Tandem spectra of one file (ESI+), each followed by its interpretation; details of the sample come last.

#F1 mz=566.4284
96.081;29 [C6H10N+] | 114.092;100 [C6H12NO+] | 209.165;48 [C12H21N2O+] | 227.176;23 [C12H23N2O2+] | 228.160;12 [C12H22NO3+] | 342.187;18 | 378.206;18 | 491.290;11
ID: [M+H]+ of C30H55N5O5; best candidate, uncertain: O=C1CCCCCNC(=O)CCCCCNC(=O)CCCCCNC(=O)CCCCCNC(=O)CCCCCN1. A better scan would help confirm this. Eluted at 212 s.
Chance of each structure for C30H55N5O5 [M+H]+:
  O=C1CCCCCNC(=O)CCCCCNC(=O)CCCCCNC(=O)CCCCCNC(=O)CCCCCN1, p=52%
  other, p=48%

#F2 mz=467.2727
186.150;3 [C10H20NO2+] | 214.144;2 [C11H20NO3+] | 314.197;3 [C16H28NO5+] | 354.189;5 [C16H29NNaO6+] | 399.285;4 | 427.280;1 | 467.273;100 [C22H40N2NaO7+ (precursor)]
ID: C22H40N2NaO7+; most likely C22H40N2O7 as [M+Na]+. No structure assigned. Class: Peptidomimetics. A better scan would help confirm this. Eluted at 393 s.

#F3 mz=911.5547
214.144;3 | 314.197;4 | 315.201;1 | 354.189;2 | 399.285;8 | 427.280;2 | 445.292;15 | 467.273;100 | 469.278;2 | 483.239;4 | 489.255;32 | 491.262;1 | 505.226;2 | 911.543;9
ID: Ion formula probably C44H80N4NaO14+. This ion alone may not settle the call. Eluted at 394 s.

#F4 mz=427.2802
72.081;7 [C4H10N+] | 186.150;62 [C10H20NO2+] | 214.144;45 [C11H20NO3+] | 254.136;8 | 276.118;3 | 314.197;68 [C16H28NO5+] | 354.189;100 | 385.147;3 | 413.138;3
ID: Ion formula probably C22H39N2O6+. Class: Peptidomimetics. Eluted at 394 s.

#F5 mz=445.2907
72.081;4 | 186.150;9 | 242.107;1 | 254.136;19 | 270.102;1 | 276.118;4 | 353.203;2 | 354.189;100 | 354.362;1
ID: Ion formula C22H41N2O7+; adduct and structure open. This ion alone may not settle the call. Much of the strong signal is not assigned to this ion. Eluted at 394 s.

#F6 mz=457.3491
184.889;3 | 200.954;7 | 369.300;4 [C22H41O4+ (C2H9NaO2 lost)] | 413.324;47 [C22H46NaO5+ (C2H4O lost)] | 457.349;100 [C24H50NaO6+ (precursor)]
ID: [M+Na]+ of C24H50O6; a weak lead is CCCCCCCCCCCCCCOCCOCCOCCOCCOCCO or something close to it. Eluted at 573 s.
Chance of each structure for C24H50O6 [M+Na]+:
  CCCCCCCCCCCCCCOCCOCCOCCOCCOCCO, p=52%
  other, p=48%

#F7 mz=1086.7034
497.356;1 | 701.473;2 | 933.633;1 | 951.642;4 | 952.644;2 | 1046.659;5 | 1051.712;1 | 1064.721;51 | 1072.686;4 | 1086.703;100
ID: Ion formula probably C55H97N7NaO13+. This ion alone may not settle the call. Eluted at 577 s.

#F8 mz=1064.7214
699.466;58 | 702.409;1 | 820.551;1 | 836.613;1 | 905.638;1 | 906.630;1 | 933.633;2 | 951.642;8 | 952.644;4 | 1036.707;1 | 1046.659;10 | 1047.714;6 [C55H97N7O12+•] | 1047.716;3 | 1064.721;100 [C55H98N7O13+ (precursor)]
ID: C55H98N7O13+; most likely C55H97N7O13 as [M+H]+. No structure assigned. Eluted at 577 s.
Chance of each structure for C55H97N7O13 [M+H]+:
  CCC(C)C1NC(=O)C(CC(C)C)NC(=O)C(CC(=O)O)NC(=O)C(CC(C)C)NC(=O)C(CC(C)C)NC(=O)C(CC(C)C)NC(=O)C(CCC(=O)O)NC(=O)CC(CCCCCCCCCCC(C)C)OC1=O, p=38%
  Pumilacidin D, CC(C)CCCCCCCCCCCC1CC(O)=NC(CCC(=O)O)C(O)=NC(CC(C)C)C(O)=NC(CC(C)C)C(O)=NC(CC(C)C)C(O)=NC(CC(=O)O)C(O)=NC(CC(C)C)C(O)=NC(C(C)C)C(=O)O1, p=8%
  Daitocidin B2, CCCCCCCCCCCCCC1CC(O)=NC(CCC(=O)O)C(O)=NC(CC(C)C)C(O)=NC(CC(C)C)C(O)=NC(CC(C)C)C(O)=NC(CC(=O)O)C(O)=NC(CC(C)C)C(O)=NC(C(C)CC)C(=O)O1, p=3%
  COC(=O)CCC1NC(=O)CC(CCCCCCCCCC(C)C)OC(=O)C(CC(C)C)NC(=O)C(CC(C)C)NC(=O)C(CC(=O)OC)NC(=O)C(C(C)C)NC(=O)C(CC(C)C)NC(=O)C(CC(C)C)NC1=O, p=3%
  other, p=48%

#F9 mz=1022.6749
455.288;11 | 551.504;2 | 610.441;3 | 622.438;2 | 653.475;2 | 682.456;3 | 699.466;100 | 723.528;6 | 778.504;2 | 825.702;2 | 832.594;1 | 855.737;2 | 889.576;2 | 891.583;4 | 905.638;1 | 909.588;7 [C46H81N6O12+] | 1004.665;7 [C52H90N7O12+ (H2O lost)] | 1005.656;2 | 1022.674;61 [C52H92N7O13+ (precursor)]
ID: Likely Surfactin B, CC(C)CCCCCCCCC1CC(=O)NC(CCC(=O)O)C(=O)NC(CC(C)C)C(=O)NC(CC(C)C)C(=O)NC(C(C)C)C(=O)NC(CC(=O)O)C(=O)NC(CC(C)C)C(=O)NC(CC(C)C)C(=O)O1 or a close isomer (C52H91N7O13, [M+H]+). Eluted at 580 s.

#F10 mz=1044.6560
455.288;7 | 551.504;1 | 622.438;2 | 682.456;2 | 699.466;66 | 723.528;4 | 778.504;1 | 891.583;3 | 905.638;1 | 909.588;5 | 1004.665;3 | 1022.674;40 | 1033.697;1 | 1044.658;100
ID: Likely Surfactin B, CC(C)CCCCCCCCC1CC(=O)NC(CCC(=O)O)C(=O)NC(CC(C)C)C(=O)NC(CC(C)C)C(=O)NC(C(C)C)C(=O)NC(CC(=O)O)C(=O)NC(CC(C)C)C(=O)NC(CC(C)C)C(=O)O1 or a close isomer (C52H91N7O13, [M+Na]+). A better scan would help confirm this. Eluted at 580 s.

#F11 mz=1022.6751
342.201;2 | 437.187;7 | 455.288;9 | 456.288;2 | 469.330;4 | 554.357;3 | 559.517;10 | 641.150;2 | 647.422;15 | 667.442;13 | 685.450;100 | 695.501;5 [C42H67N2O6+] | 792.513;2 | 857.658;10 | 891.579;4 | 909.640;4 | 923.610;7 | 965.651;5 [C50H89N6O12+ (C2H3NO lost)] | 994.686;3 | 1004.670;17 [C52H90N7O12+ (H2O lost)] | 1008.665;6 | 1022.676;92 [C52H92N7O13+ (precursor)]
ID: Likely Surfactin B, CC(C)CCCCCCCCC1CC(=O)NC(CCC(=O)O)C(=O)NC(CC(C)C)C(=O)NC(CC(C)C)C(=O)NC(C(C)C)C(=O)NC(CC(=O)O)C(=O)NC(CC(C)C)C(=O)NC(CC(C)C)C(=O)O1 or a close isomer (C52H91N7O13, [M+H]+). Class: Peptidomimetics. Eluted at 594 s.

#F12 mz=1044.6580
342.201;1 | 455.288;4 | 469.330;2 | 554.357;1 | 641.150;1 | 647.422;6 | 667.442;5 | 685.450;39 | 695.501;2 | 792.513;1 | 857.658;4 | 891.579;2 | 909.640;1 | 923.610;3 | 937.597;1 | 965.651;2 | 994.686;1 | 1004.670;7 [C52H90N7O12+ (HNaO lost)] | 1022.676;36 | 1030.642;6 [C51H89N7NaO13+ (CH2 lost)] | 1036.704;1 | 1044.658;100 [C52H91N7NaO13+ (precursor)]
ID: Likely Surfactin B, CC(C)CCCCCCCCC1CC(=O)NC(CCC(=O)O)C(=O)NC(CC(C)C)C(=O)NC(CC(C)C)C(=O)NC(C(C)C)C(=O)NC(CC(=O)O)C(=O)NC(CC(C)C)C(=O)NC(CC(C)C)C(=O)O1 or a close isomer (C52H91N7O13, [M+Na]+). Eluted at 594 s.

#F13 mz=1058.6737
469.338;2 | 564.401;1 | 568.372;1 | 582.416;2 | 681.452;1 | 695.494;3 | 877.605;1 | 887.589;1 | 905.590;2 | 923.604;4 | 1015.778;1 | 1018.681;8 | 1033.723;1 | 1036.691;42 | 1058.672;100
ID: Ion formula probably C53H93N7NaO13+. Eluted at 602 s.

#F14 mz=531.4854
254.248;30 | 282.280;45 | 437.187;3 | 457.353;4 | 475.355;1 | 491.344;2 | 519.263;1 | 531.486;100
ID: Formula candidates: C34H63N2O2+ 0.22. Eluted at 607 s.

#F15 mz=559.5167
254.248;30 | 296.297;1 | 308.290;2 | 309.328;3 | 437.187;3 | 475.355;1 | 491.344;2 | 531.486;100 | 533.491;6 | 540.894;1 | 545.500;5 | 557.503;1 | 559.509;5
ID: Neutral losses: C2H4 to 531.486. Formula candidates: C36H67N2O2+ 0.18. Eluted at 607 s.

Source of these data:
Organism: Bacillus
Mass spectrometer: Waters Vion IMS QTof
Sample: material: fermentation broth supernatant; strain: Bacillus phylogenetic group B2; extract: ethyl acetate; chromatography: Reversed phase; ACQUITY UPLC BEH C18 (50 x 2.1mm,1.7um)
Data set: Metabolomics and Molecular Networking-Guided Screening of Bacillus-Derived Bioactive Compounds Against a Highly Lethal Vibrio Species
